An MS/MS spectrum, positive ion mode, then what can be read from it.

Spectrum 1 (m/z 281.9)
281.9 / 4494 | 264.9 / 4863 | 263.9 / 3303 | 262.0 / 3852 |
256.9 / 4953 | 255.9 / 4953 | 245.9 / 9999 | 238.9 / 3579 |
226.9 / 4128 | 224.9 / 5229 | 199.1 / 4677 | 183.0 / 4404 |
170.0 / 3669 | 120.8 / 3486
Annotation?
Reads as inorganic or metal-containing ion. (p = 0.65). Eluted at 823 s.

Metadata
Source: Homo sapiens
MS platform: maXis
Study design: Longitudinal sputum samples from a single cystic fibrosis patient over about four years, covering four pulmonary exacerbation events. The study asks whether lipids and other metabolites track exacerbation, treatment and stable states in this individual.
Preparation in this study: Sputum extracted sequentially with ethyl acetate then methanol, dried, redissolved in methanol. Bruker maXis qTOF, water/acetonitrile gradient with 0.1% formic acid, positive mode data-dependent MS/MS.
Extract: ethyl acetate then methanol
Method: maXis qTOF, positive mode
Clinical group: cystic fibrosis
Material: sputum
Data set: 4y longitudinal
Tags: cystic fibrosis, sputum
Repository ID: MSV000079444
